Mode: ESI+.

{"title": 1, "prec_mz": 588.2996, "mz": [70.0661, 120.0795, 166.0858, 167.0899, 169.1332, 170.1356, 181.0961, 197.1272, 198.1292, 201.1216, 209.0924, 226.1159, 227.0983, 229.1149, 263.1374, 264.1415, 326.1696, 327.1725, 356.1571, 374.1713, 392.1805, 491.3170, 586.2585, 588.3004], "rel": [0.07, 0.08, 0.23, 0.04, 0.73, 0.11, 0.21, 0.66, 0.08, 0.04, 0.21, 0.04, 0.03, 0.05, 1.00, 0.14, 0.49, 0.11, 0.03, 0.08, 0.08, 0.04, 0.03, 0.18], "annotation": ["C4H8N+", "C8H10N+", "C9H12NO2+", "", "C9H17N2O+", "", "C9H13N2O2+", "C10H17N2O2+", "", "", "C10H13N2O3+", "", "", "C5H17N4O6+", "C14H19N2O3+", "", "C15H24N3O5+", "", "", "C19H24N3O5+", "C19H26N3O6+", "", "", "precursor"]}
Call: [M+H]+ of C29H41N5O8; probably CC(C)C(NC(=O)C1CCCN1)C(=O)NC(CCC(=O)O)C(=O)N1CCCC1C(=O)NC(Cc1ccccc1)C(=O)O or a near isomer. Class: Polypeptides. (p = 0.79). It comes off at 3.8 min.
Chance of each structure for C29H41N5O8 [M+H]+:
  CC(C)C(NC(=O)C1CCCN1)C(=O)NC(CCC(=O)O)C(=O)N1CCCC1C(=O)NC(Cc1ccccc1)C(=O)O: 79%
  something else: 21%

{"title": 2, "prec_mz": 607.3792, "mz": [70.0666, 116.0695, 169.1337, 170.1363, 197.1282, 198.1286, 213.1228, 214.1257, 296.1956, 297.2007, 298.2088, 312.1910, 367.2711, 393.2490, 395.2642, 396.2693, 492.3161, 607.3802], "rel": [0.06, 0.05, 0.24, 0.04, 0.69, 0.08, 0.99, 0.10, 1.00, 0.16, 0.03, 0.03, 0.10, 0.06, 0.30, 0.09, 0.05, 0.09], "annotation": ["", "C5H10NO2+", "C9H17N2O+", "", "C10H17N2O2+", "", "C10H17N2O3+", "", "C15H26N3O3+", "", "", "", "", "C20H33N4O4+", "C20H35N4O4+", "", "C25H42N5O5+", "precursor"]}
Call: Tentatively CC(C)C(NC(=O)C1CCCN1)C(=O)NC(C(=O)NC(C(=O)N1CCCC1C(=O)N1CCCC1C(=O)O)C(C)C)C(C)C or a related isomer (C30H50N6O7, [M+H]+). Class: Polypeptides. (p = 0.65). It comes off at 3.6 min.
Chance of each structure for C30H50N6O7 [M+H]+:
  CC(C)C(NC(=O)C1CCCN1)C(=O)NC(C(=O)NC(C(=O)N1CCCC1C(=O)N1CCCC1C(=O)O)C(C)C)C(C)C: 65%
  CC(C)C(N)C(=O)N1CCCC1C(=O)NC(C(=O)NC(C(=O)N1CCCC1C(=O)N1CCCC1C(=O)O)C(C)C)C(C)C (in silico): 4%
  something else: 31%

{"title": 3, "prec_mz": 265.1547, "mz": [72.0818, 103.0531, 116.0697, 120.0808, 121.0831, 166.0847], "rel": [0.12, 0.06, 0.14, 1.00, 0.09, 0.04], "annotation": ["C4H10N+", "C8H7+", "C5H10NO2+", "C8H10N+", "", ""]}
Call: Ion C14H21N2O3+, likely [M+H]+ of C14H20N2O3; structure open. Class: Carboxylic acids and derivatives. (p = 0.98). It comes off at 2.1 min.
Chance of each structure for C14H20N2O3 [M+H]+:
  Valylphenylalanine, CC(C)C(N)C(=O)NC(Cc1ccccc1)C(=O)O: 10%
  something else: 90%

{"title": 4, "prec_mz": 510.3275, "mz": [116.0703, 171.1487, 197.1283, 199.1434, 213.1228, 214.1251], "rel": [0.08, 0.21, 0.05, 0.25, 1.00, 0.12], "annotation": ["C5H10NO2+", "C9H19N2O+", "C10H17N2O2+", "C10H19N2O2+", "C10H17N2O3+", ""]}
Call: [M+H]+ of C25H43N5O6; probably CC(C)C(N)C(=O)NC(C(=O)NC(C(=O)N1CCCC1C(=O)N1CCCC1C(=O)O)C(C)C)C(C)C or a near isomer. Class: Polypeptides. (p = 0.78). It comes off at 3.3 min.
Chance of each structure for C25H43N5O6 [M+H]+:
  CC(C)C(N)C(=O)NC(C(=O)NC(C(=O)N1CCCC1C(=O)N1CCCC1C(=O)O)C(C)C)C(C)C: 78%
  something else: 22%

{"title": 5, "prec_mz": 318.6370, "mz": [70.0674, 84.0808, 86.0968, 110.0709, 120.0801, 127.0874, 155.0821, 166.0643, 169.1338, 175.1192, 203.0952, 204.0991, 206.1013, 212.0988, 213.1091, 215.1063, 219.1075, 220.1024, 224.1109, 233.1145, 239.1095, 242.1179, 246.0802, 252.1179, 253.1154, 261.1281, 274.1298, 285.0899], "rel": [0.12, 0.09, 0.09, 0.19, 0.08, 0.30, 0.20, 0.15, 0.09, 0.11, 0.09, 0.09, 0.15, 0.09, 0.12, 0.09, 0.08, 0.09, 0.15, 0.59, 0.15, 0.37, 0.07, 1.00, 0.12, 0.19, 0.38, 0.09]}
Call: Small ions: 86.0968 C5H12N+, 84.0808 C5H10N+. It comes off at 3.0 min.

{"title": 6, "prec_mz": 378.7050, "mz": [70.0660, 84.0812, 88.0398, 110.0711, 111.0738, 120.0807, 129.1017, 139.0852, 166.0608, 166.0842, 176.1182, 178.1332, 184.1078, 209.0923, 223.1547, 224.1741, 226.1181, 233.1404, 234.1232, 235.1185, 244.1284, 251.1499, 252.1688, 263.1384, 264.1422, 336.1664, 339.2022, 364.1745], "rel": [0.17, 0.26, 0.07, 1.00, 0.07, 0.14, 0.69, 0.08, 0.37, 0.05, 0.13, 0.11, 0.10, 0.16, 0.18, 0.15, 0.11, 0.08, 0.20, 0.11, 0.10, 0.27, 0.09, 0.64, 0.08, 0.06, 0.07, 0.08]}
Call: Small ions: 120.0807 C8H10N+, 88.0398 C3H6NO2+, 84.0812 C5H10N+, 70.0660 C4H8N+. It comes off at 3.2 min.

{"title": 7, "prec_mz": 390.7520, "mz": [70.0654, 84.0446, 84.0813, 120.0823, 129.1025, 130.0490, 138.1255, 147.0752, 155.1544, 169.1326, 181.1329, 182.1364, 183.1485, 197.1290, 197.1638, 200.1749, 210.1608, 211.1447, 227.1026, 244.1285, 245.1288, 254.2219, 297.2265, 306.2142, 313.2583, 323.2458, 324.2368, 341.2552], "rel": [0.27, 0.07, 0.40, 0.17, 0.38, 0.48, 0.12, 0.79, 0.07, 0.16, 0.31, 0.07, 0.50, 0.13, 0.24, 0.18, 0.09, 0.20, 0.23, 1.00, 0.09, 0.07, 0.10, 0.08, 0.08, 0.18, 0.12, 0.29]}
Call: Small ions: 155.1544 C9H19N2+, 147.0752 C5H11N2O3+, 129.1025 C6H13N2O+, 84.0813 C5H10N+, 84.0446 C4H6NO+, 70.0654 C4H8N+. It comes off at 3.4 min.

{"title": 8, "prec_mz": 425.2737, "mz": [70.0640, 116.0698, 119.0474, 120.0810, 136.0751, 147.0441, 169.1337, 183.1484, 197.1303, 211.1430, 233.1291, 261.1235, 263.1375, 264.1405], "rel": [0.11, 0.06, 0.04, 0.08, 0.46, 0.04, 0.13, 0.11, 0.09, 0.20, 0.10, 0.04, 1.00, 0.11], "annotation": ["C4H8N+", "C5H10NO2+", "", "C8H10N+", "C8H10NO+", "C9H7O2+", "C9H17N2O+", "C10H19N2O+", "", "C11H19N2O2+", "C13H17N2O2+", "", "C14H19N2O3+", ""]}
Call: Ion C21H37N4O5+, likely [M+H]+ of C21H36N4O5; structure open. This scan alone may not settle the call. (p = 0.90). It comes off at 3.7 min.
Chance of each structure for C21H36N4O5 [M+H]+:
  CC(C)CC(N)C(=O)N1CCCC1C(=O)NC(C(=O)N1CCCC1C(=O)O)C(C)C (in silico): 13%
  CCC(C)C(N)C(=O)N1CCCC1C(=O)NC(C(=O)N1CCCC1C(=O)O)C(C)C (in silico): 4%
  something else: 83%

{"title": 9, "prec_mz": 497.2733, "mz": [70.0650, 127.0871, 128.0912, 155.0814, 156.0829, 213.0882, 230.1141, 231.1184, 268.1669, 497.2773], "rel": [0.05, 0.27, 0.04, 0.46, 0.06, 0.13, 1.00, 0.14, 0.05, 0.04], "annotation": ["C4H8N+", "C6H11N2O+", "", "C7H11N2O2+", "", "", "C9H16N3O4+", "", "", ""]}
Call: Tentatively CCC(C)C(NC(=O)C1CCCN1C(=O)CN)C(=O)N1CCCC1C(=O)NC(CC(N)=O)C(=O)O or a related isomer (C22H36N6O7, [M+H]+). Class: Polypeptides. (p = 0.52). It comes off at 2.5 min.
Chance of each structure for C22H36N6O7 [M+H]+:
  CCC(C)C(NC(=O)C1CCCN1C(=O)CN)C(=O)N1CCCC1C(=O)NC(CC(N)=O)C(=O)O: 30%
  CC(C)CC(NC(=O)C1CCCN1C(=O)CN)C(=O)N1CCCC1C(=O)NC(CC(N)=O)C(=O)O (in silico): 10%
  something else: 60%

{"title": 10, "prec_mz": 227.1026, "mz": [70.0663, 84.0452, 85.0459, 116.0710, 117.0726, 120.0792, 181.1001], "rel": [0.36, 0.96, 0.03, 1.00, 0.06, 0.05, 0.07], "annotation": ["", "C4H6NO+", "", "C5H10NO2+", "", "", ""]}
Call: Tentatively PyroGlu-Pro, O=C1CCC(C(=O)N2CCCC2C(=O)O)N1 or a related isomer (C10H14N2O4, [M+H]+). Class: Carboxylic acids and derivatives. (p = 0.58). It comes off at 0.6 min.
Chance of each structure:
  PyroGlu-Pro, O=C1CCC(C(=O)N2CCCC2C(=O)O)N1 as [M+H]+: 58%
  Glu-Pro, NC(CCC(=O)O)C(=O)N1CCCC1C(=O)O as [M+H-H2O]+: 6%
  something else: 36%

{"title": 11, "prec_mz": 504.2815, "mz": [84.0425, 86.0961, 101.0706, 116.0708, 120.0805, 121.0818, 129.1015, 131.1177, 169.1315, 213.1151, 226.1184, 227.1022, 228.1048, 233.1637, 234.1682, 242.1504, 244.1252, 261.1594, 262.1608, 263.1371, 278.1887, 361.2222, 371.2021, 387.2005, 389.2160, 390.2197], "rel": [0.13, 0.12, 0.29, 0.23, 1.00, 0.07, 0.12, 0.04, 0.04, 0.05, 0.64, 0.72, 0.09, 0.68, 0.27, 0.16, 0.06, 0.27, 0.05, 0.04, 0.06, 0.05, 0.04, 0.04, 0.19, 0.09], "annotation": ["", "C5H12N+", "C4H9N2O+", "C5H10NO2+", "C8H10N+", "", "C6H13N2O+", "C6H15N2O+", "", "", "C10H16N3O3+", "C10H15N2O4+", "", "C14H21N2O+", "", "C11H20N3O3+", "C5H18N5O6+", "C15H21N2O2+", "", "", "C20H24N+", "C19H29N4O3+", "", "", "C20H29N4O4+", ""]}
Call: Ion C25H38N5O6+, likely [M+H]+ of C25H37N5O6; structure open. This scan alone may not settle the call. (p = 0.83). It comes off at 3.5 min.
Chance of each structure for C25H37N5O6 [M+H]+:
  CC(C)CC(NC(=O)C(N)Cc1ccccc1)C(=O)NC(CCC(N)=O)C(=O)N1CCCC1C(=O)O (in silico): 15%
  something else: 85%

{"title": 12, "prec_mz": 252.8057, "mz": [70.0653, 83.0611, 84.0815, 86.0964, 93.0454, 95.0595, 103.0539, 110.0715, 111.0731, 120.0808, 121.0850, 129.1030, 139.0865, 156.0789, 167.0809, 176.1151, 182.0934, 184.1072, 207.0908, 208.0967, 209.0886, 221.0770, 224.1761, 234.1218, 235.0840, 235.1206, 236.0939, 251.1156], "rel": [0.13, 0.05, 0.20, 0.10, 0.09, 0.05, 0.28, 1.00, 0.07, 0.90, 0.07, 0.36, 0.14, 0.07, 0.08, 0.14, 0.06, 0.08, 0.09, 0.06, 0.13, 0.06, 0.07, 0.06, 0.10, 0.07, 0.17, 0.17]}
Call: Unassigned. It comes off at 3.3 min.

{"title": 13, "prec_mz": 567.2789, "mz": [70.0655, 101.0707, 110.0708, 115.0856, 132.0804, 155.0920, 159.0905, 183.1491, 211.1427, 212.1400, 226.1175, 229.1531, 230.1563, 266.1248, 269.1057, 292.1265, 295.1741, 323.1696, 340.6511, 389.1776, 397.1677, 397.6887, 425.1598, 437.1757, 455.1848, 456.1879, 472.2087, 522.2105], "rel": [0.06, 0.06, 0.18, 0.04, 0.04, 0.08, 0.13, 0.07, 0.09, 0.06, 0.08, 1.00, 0.12, 0.16, 0.05, 0.04, 0.07, 0.16, 0.06, 0.06, 0.04, 0.04, 0.07, 0.04, 0.23, 0.08, 0.10, 0.06], "annotation": ["C4H8N+", "C4H9N2O+", "C5H8N3+", "", "C9H10N+", "C6H11N4O+", "C10H11N2+", "C10H19N2O+", "", "", "", "", "", "", "", "", "", "", "", "C17H26N4NaO5+", "", "", "C24H25O7+", "C21H26N4NaO5+", "", "", "", ""]}
Call: Best ion formula, uncertain: C28H40N4NaO7+. Another ion of the same compound would help confirm this. (p = 0.56). It comes off at 3.8 min.

{"title": 14, "prec_mz": 732.3767, "mz": [171.1511, 173.1288, 187.0718, 199.1440, 201.1233, 247.1297, 256.1652, 270.1065, 286.1428, 288.1186, 341.1761, 348.1761, 357.2155, 359.1927, 369.1749, 385.2068, 387.1873, 458.2611, 468.2449, 469.2508, 486.2582, 487.2563, 534.2409, 567.3095, 568.3240, 585.3231, 714.3628, 732.3781], "rel": [0.48, 0.21, 0.16, 0.46, 0.46, 0.25, 0.34, 0.34, 0.31, 0.62, 0.19, 0.23, 0.22, 0.16, 0.63, 0.35, 0.41, 0.16, 0.39, 0.14, 0.53, 0.14, 0.18, 0.18, 0.14, 0.31, 0.15, 1.00], "annotation": ["", "C8H17N2O2+", "", "C10H19N2O2+", "C9H17N2O3+", "", "C12H22N3O3+", "", "", "", "", "", "C21H29N2O3+", "", "", "", "", "", "", "", "C21H36N5O8+", "", "C21H36N5O11+", "", "", "", "C31H52N7O12+ (loss of H2O)", "precursor"]}
Call: Ion C31H54N7O13+, likely [M+H]+ of C31H53N7O13; structure open. (p = 0.79). It comes off at 2.8 min.
Chance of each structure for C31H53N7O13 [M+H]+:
  CC(C)C(N)C(=O)NC(C(=O)NCC(=O)NC(CCC(=O)O)C(=O)NC(C(=O)NC(C(=O)NC(CCC(=O)O)C(=O)O)C(C)C)C(C)O)C(C)C (in silico): 17%
  something else: 83%

{"title": 15, "prec_mz": 507.2418, "mz": [70.0668, 136.0723, 213.1227, 276.0968, 321.1244, 333.1569, 334.1354, 363.1765, 377.1833, 378.1871, 397.1678, 507.2426], "rel": [0.05, 0.04, 0.06, 0.05, 0.06, 0.08, 0.09, 0.05, 0.10, 0.04, 0.20, 1.00], "annotation": ["", "", "C10H17N2O3+", "", "", "", "C14H21N3NaO5+", "", "", "", "C15H26N4NaO7+", "precursor"]}
Call: Best ion formula, uncertain: C22H36N4NaO8+. This scan alone may not settle the call. (p = 0.84). It comes off at 3.1 min.

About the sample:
Source given for the study: food metagenome
Acquired on: maXis
Method: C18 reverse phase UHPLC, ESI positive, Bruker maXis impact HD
Material: Cheese_goat_semi_hard_or_soft
Extract: ethanol-water (19:1)
Setting: solid material, frozen
Project: GFOP - Food - Beverage - Data set 1
